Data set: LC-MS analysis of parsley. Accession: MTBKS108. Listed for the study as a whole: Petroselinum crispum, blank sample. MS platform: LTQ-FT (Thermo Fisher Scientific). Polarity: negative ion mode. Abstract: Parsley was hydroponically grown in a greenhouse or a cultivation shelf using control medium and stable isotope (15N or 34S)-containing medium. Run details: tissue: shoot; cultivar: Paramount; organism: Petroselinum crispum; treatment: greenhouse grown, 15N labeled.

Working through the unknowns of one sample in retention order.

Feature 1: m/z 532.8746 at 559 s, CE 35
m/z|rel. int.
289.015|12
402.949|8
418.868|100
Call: Likely inorganic or metal-containing ion.

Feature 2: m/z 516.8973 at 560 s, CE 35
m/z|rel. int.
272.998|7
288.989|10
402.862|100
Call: Likely inorganic or metal-containing ion. A better scan would help confirm this.

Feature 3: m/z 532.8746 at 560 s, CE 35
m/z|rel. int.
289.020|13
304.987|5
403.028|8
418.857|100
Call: Likely inorganic or metal-containing ion.

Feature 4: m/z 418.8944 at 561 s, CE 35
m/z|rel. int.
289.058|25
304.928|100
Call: Likely inorganic or metal-containing ion.

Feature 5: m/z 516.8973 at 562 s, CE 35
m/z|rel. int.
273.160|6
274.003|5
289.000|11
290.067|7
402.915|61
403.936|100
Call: Likely inorganic or metal-containing ion. A better scan would help confirm this.

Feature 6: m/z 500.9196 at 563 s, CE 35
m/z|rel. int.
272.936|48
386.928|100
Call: Likely inorganic or metal-containing ion. A better scan would help confirm this.

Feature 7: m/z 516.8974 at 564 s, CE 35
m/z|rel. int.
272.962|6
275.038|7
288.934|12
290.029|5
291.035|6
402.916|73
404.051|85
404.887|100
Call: Likely inorganic or metal-containing ion. A better scan would help confirm this.

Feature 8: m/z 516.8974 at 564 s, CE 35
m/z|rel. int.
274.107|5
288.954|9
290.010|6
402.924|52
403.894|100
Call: Likely inorganic or metal-containing ion.

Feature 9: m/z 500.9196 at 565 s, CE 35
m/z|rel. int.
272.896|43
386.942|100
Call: Likely inorganic or metal-containing ion.

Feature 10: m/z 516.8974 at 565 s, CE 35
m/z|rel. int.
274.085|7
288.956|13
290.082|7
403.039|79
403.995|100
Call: Likely inorganic or metal-containing ion. A better scan would help confirm this.

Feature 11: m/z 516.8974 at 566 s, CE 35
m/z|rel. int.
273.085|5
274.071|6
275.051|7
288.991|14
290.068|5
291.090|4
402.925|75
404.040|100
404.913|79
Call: Likely inorganic or metal-containing ion. A better scan would help confirm this.

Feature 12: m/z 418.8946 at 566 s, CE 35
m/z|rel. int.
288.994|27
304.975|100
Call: Likely inorganic or metal-containing ion.

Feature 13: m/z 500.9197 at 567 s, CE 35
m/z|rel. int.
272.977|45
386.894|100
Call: Likely inorganic or metal-containing ion. A better scan would help confirm this.

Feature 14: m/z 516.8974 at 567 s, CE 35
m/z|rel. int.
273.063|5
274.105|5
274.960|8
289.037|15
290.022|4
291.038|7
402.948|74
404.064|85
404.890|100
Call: Likely inorganic or metal-containing ion. A better scan would help confirm this.

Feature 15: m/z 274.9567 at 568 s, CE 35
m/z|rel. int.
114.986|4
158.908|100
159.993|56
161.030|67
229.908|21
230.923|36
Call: Likely inorganic or metal-containing ion. A better scan would help confirm this.

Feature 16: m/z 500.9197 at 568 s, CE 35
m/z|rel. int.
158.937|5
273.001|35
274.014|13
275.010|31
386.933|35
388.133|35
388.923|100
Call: Likely inorganic or metal-containing ion. A better scan would help confirm this.

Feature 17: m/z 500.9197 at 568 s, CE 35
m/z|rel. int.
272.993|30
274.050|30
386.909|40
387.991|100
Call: Likely inorganic or metal-containing ion. A better scan would help confirm this.

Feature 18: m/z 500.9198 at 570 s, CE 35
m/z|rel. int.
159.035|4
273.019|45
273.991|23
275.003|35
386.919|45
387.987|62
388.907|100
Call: Likely inorganic or metal-containing ion. A better scan would help confirm this.

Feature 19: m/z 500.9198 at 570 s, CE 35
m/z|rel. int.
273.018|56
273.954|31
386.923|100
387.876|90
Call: Likely inorganic or metal-containing ion.

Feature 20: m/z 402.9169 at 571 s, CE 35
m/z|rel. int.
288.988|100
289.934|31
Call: Likely inorganic or metal-containing ion. A better scan would help confirm this.

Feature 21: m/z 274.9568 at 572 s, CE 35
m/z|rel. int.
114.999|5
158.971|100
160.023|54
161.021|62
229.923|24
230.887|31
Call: Likely inorganic or metal-containing ion. A better scan would help confirm this.

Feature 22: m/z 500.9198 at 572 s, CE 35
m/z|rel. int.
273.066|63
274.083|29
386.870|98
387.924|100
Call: Likely inorganic or metal-containing ion. A better scan would help confirm this.
